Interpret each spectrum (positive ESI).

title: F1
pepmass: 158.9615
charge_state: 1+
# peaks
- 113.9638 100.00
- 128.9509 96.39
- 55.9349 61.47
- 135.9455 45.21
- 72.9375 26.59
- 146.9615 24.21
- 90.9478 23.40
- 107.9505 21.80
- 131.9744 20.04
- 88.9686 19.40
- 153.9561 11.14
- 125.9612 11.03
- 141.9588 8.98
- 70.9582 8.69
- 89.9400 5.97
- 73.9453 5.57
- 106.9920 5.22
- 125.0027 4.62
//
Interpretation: Reads as inorganic or metal-containing ion. Confidence 0.80. Observed at 0.1 min.

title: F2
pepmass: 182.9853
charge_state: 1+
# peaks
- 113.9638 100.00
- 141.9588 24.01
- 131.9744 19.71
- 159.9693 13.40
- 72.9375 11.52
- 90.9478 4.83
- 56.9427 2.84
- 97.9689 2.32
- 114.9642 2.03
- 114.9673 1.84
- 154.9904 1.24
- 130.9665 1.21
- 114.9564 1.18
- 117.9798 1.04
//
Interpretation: Reads as inorganic or metal-containing ion. Confidence 0.80. Observed at 0.1 min.

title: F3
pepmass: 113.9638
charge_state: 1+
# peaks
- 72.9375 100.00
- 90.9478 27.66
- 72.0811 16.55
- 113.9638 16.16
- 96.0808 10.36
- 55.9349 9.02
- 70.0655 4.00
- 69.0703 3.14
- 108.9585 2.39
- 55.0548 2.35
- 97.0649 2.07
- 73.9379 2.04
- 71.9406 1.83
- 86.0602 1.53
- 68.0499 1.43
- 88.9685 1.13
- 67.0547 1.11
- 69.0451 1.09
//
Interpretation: Likely iron adduct ion: FeC2H4NO+. Confidence 0.97. Observed at 0.1 min.

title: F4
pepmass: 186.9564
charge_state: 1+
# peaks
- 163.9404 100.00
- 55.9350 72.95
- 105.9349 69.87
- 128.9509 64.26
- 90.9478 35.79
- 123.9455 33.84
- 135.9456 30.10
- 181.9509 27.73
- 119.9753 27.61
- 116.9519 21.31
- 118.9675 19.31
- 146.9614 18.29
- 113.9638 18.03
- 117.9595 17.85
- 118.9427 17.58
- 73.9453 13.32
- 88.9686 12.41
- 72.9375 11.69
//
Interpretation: Reads as inorganic or metal-containing ion. Confidence 0.80. Observed at 0.1 min.

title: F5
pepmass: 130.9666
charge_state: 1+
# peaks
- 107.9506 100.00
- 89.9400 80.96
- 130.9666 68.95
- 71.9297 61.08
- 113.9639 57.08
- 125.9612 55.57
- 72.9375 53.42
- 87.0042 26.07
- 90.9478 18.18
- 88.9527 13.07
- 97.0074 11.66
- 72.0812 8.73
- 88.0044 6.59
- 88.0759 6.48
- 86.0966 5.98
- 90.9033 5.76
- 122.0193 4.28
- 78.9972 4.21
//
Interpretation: Likely iron adduct ion: FeC2H5NO2+. Confidence 0.97. Observed at 0.1 min.

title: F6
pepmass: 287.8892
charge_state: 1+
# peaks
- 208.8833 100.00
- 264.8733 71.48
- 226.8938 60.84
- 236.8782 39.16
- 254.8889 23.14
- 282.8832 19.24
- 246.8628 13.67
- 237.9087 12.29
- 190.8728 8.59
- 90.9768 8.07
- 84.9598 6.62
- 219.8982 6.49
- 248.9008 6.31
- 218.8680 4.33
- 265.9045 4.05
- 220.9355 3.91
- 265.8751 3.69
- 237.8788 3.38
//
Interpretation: Reads as inorganic or metal-containing ion. Confidence 0.80. Observed at 0.1 min.

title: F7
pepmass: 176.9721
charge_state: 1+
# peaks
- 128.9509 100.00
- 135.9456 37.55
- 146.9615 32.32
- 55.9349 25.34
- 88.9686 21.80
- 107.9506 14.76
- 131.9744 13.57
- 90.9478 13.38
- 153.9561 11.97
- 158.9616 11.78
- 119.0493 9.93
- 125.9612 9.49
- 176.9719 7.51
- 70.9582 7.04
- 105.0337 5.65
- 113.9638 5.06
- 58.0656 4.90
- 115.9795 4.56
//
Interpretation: Reads as inorganic or metal-containing ion. Confidence 0.80. Observed at 0.1 min.

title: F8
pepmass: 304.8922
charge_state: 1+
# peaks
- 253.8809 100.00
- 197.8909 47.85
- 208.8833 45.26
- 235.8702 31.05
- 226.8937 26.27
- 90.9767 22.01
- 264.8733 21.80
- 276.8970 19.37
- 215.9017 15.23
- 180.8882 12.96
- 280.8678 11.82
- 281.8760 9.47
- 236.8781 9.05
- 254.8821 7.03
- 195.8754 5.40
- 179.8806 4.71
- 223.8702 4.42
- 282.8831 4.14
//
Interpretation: Reads as inorganic or metal-containing ion. Confidence 0.80. Observed at 0.1 min.

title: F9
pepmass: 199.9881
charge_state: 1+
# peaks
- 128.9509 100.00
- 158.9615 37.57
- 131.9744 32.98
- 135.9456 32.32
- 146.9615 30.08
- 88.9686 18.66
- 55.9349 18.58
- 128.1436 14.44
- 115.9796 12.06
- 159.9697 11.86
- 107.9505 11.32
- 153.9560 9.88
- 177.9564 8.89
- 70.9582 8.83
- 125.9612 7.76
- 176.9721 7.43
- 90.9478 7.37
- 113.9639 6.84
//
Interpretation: Reads as inorganic or metal-containing ion. Confidence 0.80. Observed at 0.1 min.

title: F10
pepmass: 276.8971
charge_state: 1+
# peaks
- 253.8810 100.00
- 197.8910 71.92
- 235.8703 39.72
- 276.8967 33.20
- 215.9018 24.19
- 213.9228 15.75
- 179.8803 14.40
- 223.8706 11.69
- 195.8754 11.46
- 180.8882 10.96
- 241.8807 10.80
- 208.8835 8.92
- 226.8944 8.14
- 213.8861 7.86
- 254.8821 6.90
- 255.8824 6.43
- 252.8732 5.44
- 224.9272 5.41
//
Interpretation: Reads as inorganic or metal-containing ion. Confidence 0.80. Observed at 0.1 min.

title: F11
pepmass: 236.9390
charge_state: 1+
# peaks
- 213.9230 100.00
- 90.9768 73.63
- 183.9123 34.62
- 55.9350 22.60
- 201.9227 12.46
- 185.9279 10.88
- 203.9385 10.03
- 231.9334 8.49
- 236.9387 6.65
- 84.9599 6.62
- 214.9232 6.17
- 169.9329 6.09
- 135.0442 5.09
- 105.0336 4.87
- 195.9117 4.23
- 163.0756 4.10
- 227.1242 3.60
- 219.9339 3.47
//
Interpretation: Reads as inorganic or metal-containing ion. Confidence 0.80. Observed at 0.1 min.

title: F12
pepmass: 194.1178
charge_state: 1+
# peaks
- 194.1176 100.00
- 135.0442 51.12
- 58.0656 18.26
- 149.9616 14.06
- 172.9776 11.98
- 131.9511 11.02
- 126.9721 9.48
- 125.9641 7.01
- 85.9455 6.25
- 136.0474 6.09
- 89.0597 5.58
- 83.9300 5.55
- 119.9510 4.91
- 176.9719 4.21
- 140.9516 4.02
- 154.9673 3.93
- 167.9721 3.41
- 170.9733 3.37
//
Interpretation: Tentative composition C11H16NO2+. Confidence 0.66. Observed at 0.1 min.
Assigned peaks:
- 58.0656 = C3H8N+ (loss of C8H8O2)
- 135.0442 = C8H7O2+ (loss of C3H9N)
- 194.1176 = C11H16NO2+ precursor
Chance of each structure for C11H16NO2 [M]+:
- (3-carboxyphenyl)methyl-trimethylazanium, C[N+](C)(C)Cc1cccc(C(=O)O)c1 0.36
- (4-carboxyphenyl)methyl-trimethylazanium, C[N+](C)(C)Cc1ccc(C(=O)O)cc1 0.05
- none of these 0.59

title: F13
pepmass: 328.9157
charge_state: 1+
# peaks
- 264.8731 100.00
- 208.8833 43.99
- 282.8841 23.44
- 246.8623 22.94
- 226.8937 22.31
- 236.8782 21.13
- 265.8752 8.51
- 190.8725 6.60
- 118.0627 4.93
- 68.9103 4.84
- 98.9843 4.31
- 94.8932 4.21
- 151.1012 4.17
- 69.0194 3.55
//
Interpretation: Reads as inorganic or metal-containing ion. Confidence 0.80. Observed at 0.1 min.

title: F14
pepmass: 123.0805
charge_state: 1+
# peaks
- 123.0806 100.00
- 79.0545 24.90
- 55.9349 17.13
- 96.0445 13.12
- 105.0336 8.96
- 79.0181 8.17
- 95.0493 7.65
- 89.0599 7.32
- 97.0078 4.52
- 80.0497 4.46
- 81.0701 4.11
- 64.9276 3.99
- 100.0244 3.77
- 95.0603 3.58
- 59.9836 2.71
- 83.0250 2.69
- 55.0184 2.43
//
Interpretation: The ion is C8H11O+. A better scan would help confirm this. Observed at 0.1 min.

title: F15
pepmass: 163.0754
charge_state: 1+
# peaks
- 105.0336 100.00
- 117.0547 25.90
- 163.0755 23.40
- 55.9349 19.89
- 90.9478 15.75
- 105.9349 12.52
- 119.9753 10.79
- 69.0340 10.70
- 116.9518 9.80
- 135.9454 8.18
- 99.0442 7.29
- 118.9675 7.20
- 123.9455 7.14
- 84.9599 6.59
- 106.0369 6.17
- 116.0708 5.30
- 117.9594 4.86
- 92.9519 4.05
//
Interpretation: Tentative composition C10H11O2+. Possibly formed in the source. Confidence 0.90. Observed at 0.1 min.
Assigned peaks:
- 69.0340 = C4H5O+ (loss of C6H6O)
- 99.0442 = C5H7O2+ (loss of C5H4)
- 105.0336 = C7H5O+ (loss of C3H6O)
- 163.0755 = C10H11O2+ precursor

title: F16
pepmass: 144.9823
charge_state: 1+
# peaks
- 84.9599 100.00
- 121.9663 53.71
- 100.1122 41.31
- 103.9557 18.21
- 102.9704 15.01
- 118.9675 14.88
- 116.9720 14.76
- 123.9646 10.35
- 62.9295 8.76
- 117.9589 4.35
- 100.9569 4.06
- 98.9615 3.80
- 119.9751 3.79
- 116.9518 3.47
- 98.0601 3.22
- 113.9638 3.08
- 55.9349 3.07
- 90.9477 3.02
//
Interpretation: Reads as inorganic or metal-containing ion. Confidence 0.80. Observed at 0.1 min.

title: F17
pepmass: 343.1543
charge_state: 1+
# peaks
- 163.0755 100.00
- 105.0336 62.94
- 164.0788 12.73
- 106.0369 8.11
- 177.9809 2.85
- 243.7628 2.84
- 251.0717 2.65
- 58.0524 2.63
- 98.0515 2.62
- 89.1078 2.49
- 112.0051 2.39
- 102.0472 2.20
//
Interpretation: Tentatively Di(propylene glycol) dibenzoate, CC(COCC(C)OC(=O)c1ccccc1)OC(=O)c1ccccc1 (C20H22O5, [M+H]+). Likely class: Benzene and substituted derivatives. Confidence 0.61. Observed at 0.1 min.
Assigned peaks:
- 105.0336 = C7H5O+
- 163.0755 = C10H11O2+ (loss of C10H12O3)
Chance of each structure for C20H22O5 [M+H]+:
- Di(propylene glycol) dibenzoate, CC(COCC(C)OC(=O)c1ccccc1)OC(=O)c1ccccc1 0.61
- 2-(2-benzoyloxypropoxy)propyl benzoate, CC(COC(=O)c1ccccc1)OCC(C)OC(=O)c1ccccc1 0.11
- 3-(3-benzoyloxypropoxy)propyl benzoate, O=C(OCCCOCCCOC(=O)c1ccccc1)c1ccccc1 0.10
- 2-(1-benzoyloxypropan-2-yloxy)propyl benzoate, CC(COC(=O)c1ccccc1)OC(C)COC(=O)c1ccccc1 0.09
- none of these 0.09

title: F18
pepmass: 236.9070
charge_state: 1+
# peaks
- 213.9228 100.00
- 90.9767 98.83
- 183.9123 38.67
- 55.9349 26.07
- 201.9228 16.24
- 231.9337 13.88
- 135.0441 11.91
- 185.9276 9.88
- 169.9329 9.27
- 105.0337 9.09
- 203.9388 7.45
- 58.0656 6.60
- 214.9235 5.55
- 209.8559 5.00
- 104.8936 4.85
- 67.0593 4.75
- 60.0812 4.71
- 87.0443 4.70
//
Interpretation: Reads as inorganic or metal-containing ion. Confidence 0.80. Observed at 0.1 min.

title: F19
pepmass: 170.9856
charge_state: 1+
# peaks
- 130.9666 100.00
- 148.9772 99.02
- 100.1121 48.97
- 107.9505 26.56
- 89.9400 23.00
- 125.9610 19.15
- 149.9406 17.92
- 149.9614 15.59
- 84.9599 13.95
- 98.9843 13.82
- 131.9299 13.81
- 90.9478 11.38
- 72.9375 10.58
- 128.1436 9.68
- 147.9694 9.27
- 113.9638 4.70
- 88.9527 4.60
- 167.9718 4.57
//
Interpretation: Reads as inorganic or metal-containing ion. Confidence 0.80. Observed at 0.1 min.

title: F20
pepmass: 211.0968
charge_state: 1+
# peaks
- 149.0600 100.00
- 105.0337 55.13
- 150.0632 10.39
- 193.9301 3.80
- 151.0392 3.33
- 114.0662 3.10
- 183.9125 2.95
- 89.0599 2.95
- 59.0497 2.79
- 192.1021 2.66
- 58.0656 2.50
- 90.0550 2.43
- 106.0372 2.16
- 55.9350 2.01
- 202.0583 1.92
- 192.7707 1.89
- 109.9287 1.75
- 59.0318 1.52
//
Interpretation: Likely 2-(2-Hydroxyethoxy)ethyl benzoate, O=C(OCCOCCO)c1ccccc1 (C11H14O4, [M+H]+). A better scan would help confirm this. Confidence 0.77. Observed at 0.2 min.
Assigned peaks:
- 105.0337 = C7H5O+ benzoyl
- 149.0600 = C9H9O2+ (loss of C2H6O2)
Chance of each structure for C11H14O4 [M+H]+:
- 2-(2-Hydroxyethoxy)ethyl benzoate, O=C(OCCOCCO)c1ccccc1 0.77
- none of these 0.23

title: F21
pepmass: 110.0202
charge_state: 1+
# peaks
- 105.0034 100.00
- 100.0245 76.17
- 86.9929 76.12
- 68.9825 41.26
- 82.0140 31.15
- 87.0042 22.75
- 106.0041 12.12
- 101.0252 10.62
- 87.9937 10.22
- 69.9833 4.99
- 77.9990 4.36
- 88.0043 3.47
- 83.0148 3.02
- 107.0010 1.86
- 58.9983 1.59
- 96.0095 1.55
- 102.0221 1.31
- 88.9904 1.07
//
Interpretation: Likely magnesium adduct ion: MgC2H4N3O+. Confidence 0.65. Observed at 0.2 min.

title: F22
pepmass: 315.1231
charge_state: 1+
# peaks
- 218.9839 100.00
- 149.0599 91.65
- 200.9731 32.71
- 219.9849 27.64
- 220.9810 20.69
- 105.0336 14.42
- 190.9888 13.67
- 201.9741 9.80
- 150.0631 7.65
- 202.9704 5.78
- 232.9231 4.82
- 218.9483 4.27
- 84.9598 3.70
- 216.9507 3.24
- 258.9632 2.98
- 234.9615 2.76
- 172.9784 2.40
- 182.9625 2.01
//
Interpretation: The ion is C18H19O5+. Some main peaks are unassigned, so the spectrum may be mixed. Observed at 0.2 min.

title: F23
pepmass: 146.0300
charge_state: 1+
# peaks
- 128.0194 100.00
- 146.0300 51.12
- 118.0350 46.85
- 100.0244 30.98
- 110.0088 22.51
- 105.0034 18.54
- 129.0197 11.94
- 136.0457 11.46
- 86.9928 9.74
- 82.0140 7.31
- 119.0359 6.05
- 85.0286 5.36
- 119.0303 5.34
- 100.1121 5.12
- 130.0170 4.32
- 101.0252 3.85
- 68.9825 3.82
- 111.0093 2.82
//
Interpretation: Likely magnesium adduct ion: MgC3H8NO4+. Confidence 0.95. Observed at 0.2 min.

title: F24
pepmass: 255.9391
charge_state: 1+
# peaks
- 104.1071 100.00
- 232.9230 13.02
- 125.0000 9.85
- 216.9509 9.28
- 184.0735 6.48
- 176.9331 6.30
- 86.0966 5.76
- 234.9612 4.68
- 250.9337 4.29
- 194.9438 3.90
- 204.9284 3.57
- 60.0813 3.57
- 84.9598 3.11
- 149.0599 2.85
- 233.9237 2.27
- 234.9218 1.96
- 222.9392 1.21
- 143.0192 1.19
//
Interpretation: Reads as inorganic or metal-containing ion. A better scan would help confirm this. Confidence 0.78. Observed at 0.2 min.

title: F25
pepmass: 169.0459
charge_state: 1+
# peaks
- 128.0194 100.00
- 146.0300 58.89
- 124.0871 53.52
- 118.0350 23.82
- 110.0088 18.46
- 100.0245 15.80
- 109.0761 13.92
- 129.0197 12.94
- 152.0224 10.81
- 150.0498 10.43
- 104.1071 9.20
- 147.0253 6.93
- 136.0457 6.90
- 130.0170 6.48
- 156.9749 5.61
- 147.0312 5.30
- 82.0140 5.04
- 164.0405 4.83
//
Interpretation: Likely magnesium adduct ion: MgC5H9N2O3+. A better scan would help confirm this. Confidence 0.91. Observed at 0.2 min.

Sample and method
Organism or sample type: Mus musculus
Instrument: Q Exactive
Run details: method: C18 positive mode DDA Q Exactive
Title: Maternal Infant Mouse Antibiotics
Accession: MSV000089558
